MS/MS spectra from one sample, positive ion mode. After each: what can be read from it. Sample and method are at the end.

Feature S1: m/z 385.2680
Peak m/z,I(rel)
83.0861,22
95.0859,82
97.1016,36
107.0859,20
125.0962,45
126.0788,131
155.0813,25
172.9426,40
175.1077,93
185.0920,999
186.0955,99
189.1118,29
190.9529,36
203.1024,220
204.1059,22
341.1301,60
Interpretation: Low-mass fragments fit 95.0859 C7H11+. Formula candidates: C20H37N2O5+, score 0.11. Retention time: 4.9 min.

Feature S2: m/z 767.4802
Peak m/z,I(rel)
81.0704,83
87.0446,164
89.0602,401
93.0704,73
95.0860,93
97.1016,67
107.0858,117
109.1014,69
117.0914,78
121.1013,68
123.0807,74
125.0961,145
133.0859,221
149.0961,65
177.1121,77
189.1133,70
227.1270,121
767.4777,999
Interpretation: Low-mass fragments fit 149.0961 C10H13O+, 133.0859 C6H13O3+, 125.0961 C8H13O+, 121.1013 C9H13+, 117.0914 C6H13O2+, 109.1014 C8H13+, 107.0858 C8H11+, 97.1016 C7H13+, 95.0860 C7H11+, 93.0704 C7H9+, 89.0602 C4H9O2+, 87.0446 C4H7O2+, 81.0704 C6H9+. Often a marker: 133.0859 (polyethylene glycol unit), 89.0602 (polyethylene glycol unit); isomers are possible. Retention time: 5.1 min.

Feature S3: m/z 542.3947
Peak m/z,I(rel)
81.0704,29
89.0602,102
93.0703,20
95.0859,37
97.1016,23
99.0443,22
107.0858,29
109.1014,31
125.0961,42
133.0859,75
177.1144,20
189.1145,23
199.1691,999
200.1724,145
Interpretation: Low-mass fragments fit 133.0859 C6H13O3+, 89.0602 C4H9O2+. Retention time: 5.1 min.

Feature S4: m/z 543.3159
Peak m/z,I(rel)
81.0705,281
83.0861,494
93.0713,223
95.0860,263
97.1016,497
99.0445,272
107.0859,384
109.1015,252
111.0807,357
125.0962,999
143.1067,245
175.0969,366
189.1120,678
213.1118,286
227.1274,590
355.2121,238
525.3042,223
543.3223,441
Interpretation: Tentative composition C28H47O10+. (p = 0.88). Retention time: 4.7 min.
Peak formulas, by exact mass: m/z 543.3223 C28H47O10+ precursor | m/z 525.3042 C28H45O9+ (H2O lost) | m/z 355.2121 C19H31O6+ (C9H16O4 lost) | m/z 227.1274 C12H19O4+ | m/z 213.1118 C11H17O4+ | m/z 189.1120 C9H17O4+ | m/z 175.0969 C8H15O4+ | m/z 143.1067 C8H15O2+ | m/z 125.0962 C8H13O+ | m/z 111.0807 C7H11O+ | m/z 109.1015 C8H13+ | m/z 107.0859 C8H11+ | m/z 99.0445 C5H7O2+ | m/z 97.1016 C7H13+ | m/z 95.0860 C7H11+ | m/z 83.0861 C6H11+ | m/z 81.0705 C6H9+

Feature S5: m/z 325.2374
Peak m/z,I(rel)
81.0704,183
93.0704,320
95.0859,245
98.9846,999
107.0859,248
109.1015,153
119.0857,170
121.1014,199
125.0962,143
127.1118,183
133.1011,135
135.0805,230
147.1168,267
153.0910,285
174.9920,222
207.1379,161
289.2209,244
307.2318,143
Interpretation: Ion C19H33O4+, likely [M+H]+ of C19H32O4; structure open. (p = 0.86). Retention time: 4.7 min.
Peak formulas, by exact mass: m/z 207.1379 C13H19O2+ (C6H14O2 lost) | m/z 153.0910 C9H13O2+ (C10H20O2 lost) | m/z 147.1168 C11H15+ (C8H18O4 lost) | m/z 135.0805 C9H11O+ (C10H22O3 lost) | m/z 133.1011 C10H13+ (C9H20O4 lost) | m/z 127.1118 C8H15O+ (C11H18O3 lost) | m/z 125.0962 C8H13O+ | m/z 121.1014 C9H13+ | m/z 119.0857 C9H11+ | m/z 109.1015 C8H13+ | m/z 107.0859 C8H11+ | m/z 95.0859 C7H11+ | m/z 93.0704 C7H9+ | m/z 81.0704 C6H9+

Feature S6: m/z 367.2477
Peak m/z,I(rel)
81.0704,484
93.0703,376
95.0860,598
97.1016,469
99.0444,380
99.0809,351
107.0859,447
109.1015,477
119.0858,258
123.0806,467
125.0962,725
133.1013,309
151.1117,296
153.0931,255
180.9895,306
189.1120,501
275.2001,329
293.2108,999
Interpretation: Tentative composition C21H35O5+. (p = 0.85). Retention time: 5.0 min.
Peak formulas, by exact mass: m/z 293.2108 C18H29O3+ (C3H6O2 lost) | m/z 275.2001 C18H27O2+ (C3H8O3 lost) | m/z 189.1120 C9H17O4+ (C12H18O lost) | m/z 151.1117 C10H15O+ | m/z 133.1013 C10H13+ | m/z 125.0962 C8H13O+ | m/z 119.0858 C9H11+ | m/z 109.1015 C8H13+ | m/z 107.0859 C8H11+ | m/z 99.0809 C6H11O+ | m/z 99.0444 C5H7O2+ | m/z 97.1016 C7H13+ | m/z 95.0860 C7H11+ | m/z 93.0703 C7H9+ | m/z 81.0704 C6H9+

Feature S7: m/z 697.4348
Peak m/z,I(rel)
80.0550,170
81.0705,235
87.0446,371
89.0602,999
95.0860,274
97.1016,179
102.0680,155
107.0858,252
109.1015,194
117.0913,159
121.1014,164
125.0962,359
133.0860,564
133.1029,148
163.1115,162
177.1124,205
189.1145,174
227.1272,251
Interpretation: Low-mass fragments fit 133.0860 C6H13O3+, 125.0962 C8H13O+, 121.1014 C9H13+, 117.0913 C6H13O2+, 109.1015 C8H13+, 107.0858 C8H11+, 97.1016 C7H13+, 95.0860 C7H11+, 89.0602 C4H9O2+, 87.0446 C4H7O2+, 81.0705 C6H9+. Often a marker: 133.0860 (polyethylene glycol unit), 89.0602 (polyethylene glycol unit); isomers are possible. Formula candidates: C34H65O14+, score 0.20. Retention time: 5.0 min.

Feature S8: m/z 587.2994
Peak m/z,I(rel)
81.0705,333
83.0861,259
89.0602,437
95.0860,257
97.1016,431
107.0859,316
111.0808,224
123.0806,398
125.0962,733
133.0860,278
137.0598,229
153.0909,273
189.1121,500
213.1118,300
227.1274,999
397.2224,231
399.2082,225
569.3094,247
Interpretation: Low-mass fragments fit 133.0860 C6H13O3+, 125.0962 C8H13O+, 111.0808 C7H11O+, 107.0859 C8H11+, 97.1016 C7H13+, 95.0860 C7H11+, 89.0602 C4H9O2+, 83.0861 C6H11+, 81.0705 C6H9+. Often a marker: 133.0860 (polyethylene glycol unit), 89.0602 (polyethylene glycol unit); isomers are possible. Retention time: 4.7 min.

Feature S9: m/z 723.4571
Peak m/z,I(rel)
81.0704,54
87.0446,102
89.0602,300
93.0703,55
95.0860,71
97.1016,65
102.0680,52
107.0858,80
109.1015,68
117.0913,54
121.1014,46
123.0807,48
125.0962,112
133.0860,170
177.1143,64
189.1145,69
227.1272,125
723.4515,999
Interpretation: Low-mass fragments fit 133.0860 C6H13O3+, 125.0962 C8H13O+, 121.1014 C9H13+, 117.0913 C6H13O2+, 109.1015 C8H13+, 107.0858 C8H11+, 97.1016 C7H13+, 95.0860 C7H11+, 93.0703 C7H9+, 89.0602 C4H9O2+, 87.0446 C4H7O2+, 81.0704 C6H9+. Often a marker: 133.0860 (polyethylene glycol unit), 89.0602 (polyethylene glycol unit); isomers are possible. Retention time: 5.1 min.

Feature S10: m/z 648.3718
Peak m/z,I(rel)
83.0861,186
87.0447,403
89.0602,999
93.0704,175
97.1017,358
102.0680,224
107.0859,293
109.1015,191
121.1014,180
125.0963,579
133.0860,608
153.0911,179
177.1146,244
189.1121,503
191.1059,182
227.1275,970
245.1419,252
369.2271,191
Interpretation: Low-mass fragments fit 133.0860 C6H13O3+, 125.0963 C8H13O+, 121.1014 C9H13+, 109.1015 C8H13+, 107.0859 C8H11+, 97.1017 C7H13+, 93.0704 C7H9+, 89.0602 C4H9O2+, 87.0447 C4H7O2+, 83.0861 C6H11+. Often a marker: 133.0860 (polyethylene glycol unit), 89.0602 (polyethylene glycol unit); isomers are possible. Formula candidates: C28H59NO13P+, score 0.08. Retention time: 4.9 min.

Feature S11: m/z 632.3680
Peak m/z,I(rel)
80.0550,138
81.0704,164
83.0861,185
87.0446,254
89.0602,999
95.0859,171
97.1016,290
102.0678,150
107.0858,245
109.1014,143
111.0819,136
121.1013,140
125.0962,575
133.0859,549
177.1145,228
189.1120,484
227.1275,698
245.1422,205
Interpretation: Low-mass fragments fit 133.0859 C6H13O3+, 125.0962 C8H13O+, 121.1013 C9H13+, 109.1014 C8H13+, 107.0858 C8H11+, 97.1016 C7H13+, 95.0859 C7H11+, 89.0602 C4H9O2+, 87.0446 C4H7O2+, 83.0861 C6H11+, 81.0704 C6H9+. Often a marker: 133.0859 (polyethylene glycol unit), 89.0602 (polyethylene glycol unit); isomers are possible. Retention time: 4.8 min.

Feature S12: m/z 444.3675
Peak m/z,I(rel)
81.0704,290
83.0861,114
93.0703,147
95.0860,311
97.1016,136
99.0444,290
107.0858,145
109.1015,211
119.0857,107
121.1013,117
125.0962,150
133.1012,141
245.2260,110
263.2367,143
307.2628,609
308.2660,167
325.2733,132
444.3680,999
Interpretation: Low-mass fragments fit 133.1012 C10H13+, 125.0962 C8H13O+, 121.1013 C9H13+, 119.0857 C9H11+, 109.1015 C8H13+, 107.0858 C8H11+, 99.0444 C5H7O2+, 97.1016 C7H13+, 95.0860 C7H11+, 93.0703 C7H9+, 83.0861 C6H11+, 81.0704 C6H9+. Formula candidates: C25H50NO5+, score 0.48. Retention time: 4.8 min.

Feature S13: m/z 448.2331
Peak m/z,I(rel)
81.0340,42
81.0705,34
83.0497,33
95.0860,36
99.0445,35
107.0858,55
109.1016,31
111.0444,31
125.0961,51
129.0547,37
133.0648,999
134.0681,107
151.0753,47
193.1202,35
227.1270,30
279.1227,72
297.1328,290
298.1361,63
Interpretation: Ion C24H34NO7+, likely [M+NH4]+ of C24H30O7; structure open. (p = 0.87). Retention time: 4.7 min.
Peak formulas, by exact mass: m/z 297.1328 C15H21O6+ (C9H13NO lost) | m/z 279.1227 C15H19O5+ (C9H15NO2 lost) | m/z 151.0753 C9H11O2+ | m/z 133.0648 C9H9O+ | m/z 125.0961 C8H13O+ | m/z 107.0858 C8H11+ | m/z 81.0340 C5H5O+

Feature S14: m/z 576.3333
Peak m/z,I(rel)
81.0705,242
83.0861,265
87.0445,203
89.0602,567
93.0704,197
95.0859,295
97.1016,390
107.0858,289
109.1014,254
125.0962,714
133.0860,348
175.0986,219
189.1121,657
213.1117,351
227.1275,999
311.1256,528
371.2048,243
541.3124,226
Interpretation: Low-mass fragments fit 133.0860 C6H13O3+, 125.0962 C8H13O+, 109.1014 C8H13+, 107.0858 C8H11+, 97.1016 C7H13+, 95.0859 C7H11+, 93.0704 C7H9+, 89.0602 C4H9O2+, 87.0445 C4H7O2+, 83.0861 C6H11+, 81.0705 C6H9+. Often a marker: 133.0860 (polyethylene glycol unit), 89.0602 (polyethylene glycol unit); isomers are possible. Retention time: 4.9 min.

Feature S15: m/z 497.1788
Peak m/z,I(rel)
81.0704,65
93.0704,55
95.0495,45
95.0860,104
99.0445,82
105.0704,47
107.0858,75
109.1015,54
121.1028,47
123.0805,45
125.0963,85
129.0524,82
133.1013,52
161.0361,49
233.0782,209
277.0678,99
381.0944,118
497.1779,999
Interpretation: Low-mass fragments fit 133.1013 C10H13+, 125.0963 C8H13O+, 109.1015 C8H13+, 107.0858 C8H11+, 105.0704 C8H9+, 99.0445 C5H7O2+, 95.0860 C7H11+, 95.0495 C6H7O+, 93.0704 C7H9+, 81.0704 C6H9+. Formula candidates: C25H30NaO9+, score 0.22. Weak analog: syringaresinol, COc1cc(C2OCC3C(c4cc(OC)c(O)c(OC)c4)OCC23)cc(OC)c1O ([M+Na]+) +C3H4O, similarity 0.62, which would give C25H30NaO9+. Retention time: 4.8 min.

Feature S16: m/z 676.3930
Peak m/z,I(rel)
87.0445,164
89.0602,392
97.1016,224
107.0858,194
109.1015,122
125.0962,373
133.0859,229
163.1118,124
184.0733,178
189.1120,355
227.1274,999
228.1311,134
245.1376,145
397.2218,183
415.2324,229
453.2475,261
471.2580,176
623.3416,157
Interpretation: Low-mass fragments fit 163.1118 C11H15O+, 133.0859 C6H13O3+, 125.0962 C8H13O+, 109.1015 C8H13+, 107.0858 C8H11+, 97.1016 C7H13+, 89.0602 C4H9O2+, 87.0445 C4H7O2+. Often a marker: 133.0859 (polyethylene glycol unit), 89.0602 (polyethylene glycol unit); isomers are possible. Retention time: 4.9 min.

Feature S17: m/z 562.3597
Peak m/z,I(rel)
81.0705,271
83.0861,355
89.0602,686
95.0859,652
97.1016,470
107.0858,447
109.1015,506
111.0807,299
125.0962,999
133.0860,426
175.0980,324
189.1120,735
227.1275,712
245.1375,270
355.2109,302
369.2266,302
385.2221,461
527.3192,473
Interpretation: Tentative composition C28H52NO10+. Retention time: 5.0 min.
Peak formulas, by exact mass: m/z 385.2221 C20H33O7+ (C8H19NO3 lost) | m/z 369.2266 C20H33O6+ (C8H19NO4 lost) | m/z 355.2109 C19H31O6+ | m/z 245.1375 C12H21O5+ | m/z 227.1275 C12H19O4+ | m/z 189.1120 C9H17O4+ | m/z 133.0860 C6H13O3+ | m/z 125.0962 C8H13O+ | m/z 111.0807 C7H11O+ | m/z 109.1015 C8H13+ | m/z 107.0858 C8H11+ | m/z 97.1016 C7H13+ | m/z 95.0859 C7H11+ | m/z 89.0602 C4H9O2+ | m/z 83.0861 C6H11+ | m/z 81.0705 C6H9+

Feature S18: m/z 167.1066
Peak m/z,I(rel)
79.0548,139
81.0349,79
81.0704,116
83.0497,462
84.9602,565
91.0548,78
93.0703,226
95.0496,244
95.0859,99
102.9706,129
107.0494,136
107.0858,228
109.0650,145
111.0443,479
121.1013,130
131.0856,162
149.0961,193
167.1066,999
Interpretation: Ion C10H15O2+, likely [M+H]+ of C10H14O2; structure open. (p = 0.86). Retention time: 4.7 min.
Peak formulas, by exact mass: m/z 167.1066 C10H15O2+ precursor | m/z 149.0961 C10H13O+ (H2O lost) | m/z 131.0856 C10H11+ (2 H2O lost) | m/z 121.1013 C9H13+ (CH2O2 lost) | m/z 111.0443 C6H7O2+ (C4H8 lost) | m/z 109.0650 C7H9O+ (C3H6O lost) | m/z 107.0858 C8H11+ (C2H4O2 lost) | m/z 107.0494 C7H7O+ (C3H8O lost) | m/z 95.0859 C7H11+ (C3H4O2 lost) | m/z 95.0496 C6H7O+ (C4H8O lost) | m/z 93.0703 C7H9+ (C3H6O2 lost) | m/z 91.0548 C7H7+ (C3H8O2 lost) | m/z 83.0497 C5H7O+ (C5H8O lost) | m/z 81.0704 C6H9+ (C4H6O2 lost) | m/z 79.0548 C6H7+ (C4H8O2 lost)

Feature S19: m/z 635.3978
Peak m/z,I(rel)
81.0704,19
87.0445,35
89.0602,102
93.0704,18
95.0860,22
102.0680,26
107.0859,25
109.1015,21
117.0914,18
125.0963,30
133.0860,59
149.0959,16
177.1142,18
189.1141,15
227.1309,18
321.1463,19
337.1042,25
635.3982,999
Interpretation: Low-mass fragments fit 133.0860 C6H13O3+, 125.0963 C8H13O+, 117.0914 C6H13O2+, 109.1015 C8H13+, 107.0859 C8H11+, 95.0860 C7H11+, 93.0704 C7H9+, 89.0602 C4H9O2+, 87.0445 C4H7O2+, 81.0704 C6H9+. Often a marker: 133.0860 (polyethylene glycol unit), 89.0602 (polyethylene glycol unit); isomers are possible. Retention time: 5.1 min.

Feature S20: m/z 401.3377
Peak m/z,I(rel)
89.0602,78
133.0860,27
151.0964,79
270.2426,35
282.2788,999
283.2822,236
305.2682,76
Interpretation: [M+H]+ of C22H44N2O4; a weak lead is CCCCCCCCCCCCCCCC(=O)NCCN(CCO)CC(=O)O or something close to it. (p = 0.61). Retention time: 5.1 min.
Peak formulas, by exact mass: m/z 305.2682 C17H37O4+ (C5H8N2 lost) | m/z 282.2788 C18H36NO+ (C4H9NO3 lost) | m/z 151.0964 C6H15O4+
Structure candidates for C22H44N2O4 [M+H]+, most likely first: CCCCCCCCCCCCCCCC(=O)NCCN(CCO)CC(=O)O (61%) | something else (39%)

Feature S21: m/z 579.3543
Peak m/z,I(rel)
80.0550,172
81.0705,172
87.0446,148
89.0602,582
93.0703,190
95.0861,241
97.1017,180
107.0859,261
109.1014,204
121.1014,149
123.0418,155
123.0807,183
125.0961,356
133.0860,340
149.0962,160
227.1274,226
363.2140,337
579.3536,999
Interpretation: Low-mass fragments fit 149.0962 C10H13O+, 133.0860 C6H13O3+, 125.0961 C8H13O+, 121.1014 C9H13+, 109.1014 C8H13+, 107.0859 C8H11+, 97.1017 C7H13+, 95.0861 C7H11+, 93.0703 C7H9+, 89.0602 C4H9O2+, 87.0446 C4H7O2+, 81.0705 C6H9+. Often a marker: 133.0860 (polyethylene glycol unit), 89.0602 (polyethylene glycol unit); isomers are possible. Retention time: 4.8 min.

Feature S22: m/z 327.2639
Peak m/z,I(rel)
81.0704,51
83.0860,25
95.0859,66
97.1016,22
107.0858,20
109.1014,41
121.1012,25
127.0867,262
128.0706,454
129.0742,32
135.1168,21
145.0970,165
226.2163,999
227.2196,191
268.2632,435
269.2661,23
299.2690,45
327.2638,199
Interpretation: Ion C18H35N2O3+, likely [M+H]+ of C18H34N2O3; structure open. (p = 0.83). Retention time: 5.0 min.
Peak formulas, by exact mass: m/z 327.2638 C18H35N2O3+ precursor | m/z 299.2690 C17H35N2O2+ (CO lost) | m/z 268.2632 C17H34NO+ (CHNO2 lost) | m/z 226.2163 C14H28NO+ (C4H7NO2 lost) | m/z 145.0970 C6H13N2O2+ (C12H22O lost) | m/z 128.0706 C6H10NO2+ (C12H25NO lost) | m/z 127.0867 C6H11N2O+ | m/z 109.1014 C8H13+ | m/z 95.0859 C7H11+ | m/z 81.0704 C6H9+

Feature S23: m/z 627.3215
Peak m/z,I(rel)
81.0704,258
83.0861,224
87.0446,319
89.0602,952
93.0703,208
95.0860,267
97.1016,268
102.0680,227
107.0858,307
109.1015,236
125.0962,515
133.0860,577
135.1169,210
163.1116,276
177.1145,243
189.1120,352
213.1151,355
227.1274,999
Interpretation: Low-mass fragments fit 135.1169 C10H15+, 133.0860 C6H13O3+, 125.0962 C8H13O+, 109.1015 C8H13+, 107.0858 C8H11+, 97.1016 C7H13+, 95.0860 C7H11+, 93.0703 C7H9+, 89.0602 C4H9O2+, 87.0446 C4H7O2+, 83.0861 C6H11+, 81.0704 C6H9+. Often a marker: 133.0860 (polyethylene glycol unit), 89.0602 (polyethylene glycol unit); isomers are possible. Retention time: 5.0 min.

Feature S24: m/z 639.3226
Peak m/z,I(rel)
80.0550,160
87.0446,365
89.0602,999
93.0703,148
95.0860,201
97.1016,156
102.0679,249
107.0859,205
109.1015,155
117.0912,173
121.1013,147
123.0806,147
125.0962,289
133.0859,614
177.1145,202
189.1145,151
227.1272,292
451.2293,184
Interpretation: Low-mass fragments fit 133.0859 C6H13O3+, 125.0962 C8H13O+, 121.1013 C9H13+, 117.0912 C6H13O2+, 109.1015 C8H13+, 107.0859 C8H11+, 97.1016 C7H13+, 95.0860 C7H11+, 93.0703 C7H9+, 89.0602 C4H9O2+, 87.0446 C4H7O2+. Often a marker: 133.0859 (polyethylene glycol unit), 89.0602 (polyethylene glycol unit); isomers are possible. Retention time: 5.0 min.

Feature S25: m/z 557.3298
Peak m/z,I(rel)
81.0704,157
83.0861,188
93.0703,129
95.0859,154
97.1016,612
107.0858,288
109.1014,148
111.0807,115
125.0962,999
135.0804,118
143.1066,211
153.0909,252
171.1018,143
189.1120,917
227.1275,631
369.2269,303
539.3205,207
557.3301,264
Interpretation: Tentative composition C29H49O10+. Another ion of the same compound would help confirm this. (p = 0.72). Retention time: 4.8 min.
Peak formulas, by exact mass: m/z 557.3301 C29H49O10+ precursor | m/z 539.3205 C29H47O9+ (H2O lost) | m/z 369.2269 C20H33O6+ (C9H16O4 lost) | m/z 227.1275 C12H19O4+ | m/z 189.1120 C9H17O4+ | m/z 171.1018 C9H15O3+ | m/z 153.0909 C9H13O2+ | m/z 143.1066 C8H15O2+ | m/z 135.0804 C9H11O+ | m/z 125.0962 C8H13O+ | m/z 111.0807 C7H11O+ | m/z 109.1014 C8H13+ | m/z 107.0858 C8H11+ | m/z 97.1016 C7H13+ | m/z 95.0859 C7H11+ | m/z 93.0703 C7H9+ | m/z 83.0861 C6H11+ | m/z 81.0704 C6H9+

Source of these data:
Sample origin: Homo sapiens
Mass spectrometer: Q Exactive
Study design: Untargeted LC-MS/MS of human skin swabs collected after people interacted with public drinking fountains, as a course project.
Material: skin swab
Data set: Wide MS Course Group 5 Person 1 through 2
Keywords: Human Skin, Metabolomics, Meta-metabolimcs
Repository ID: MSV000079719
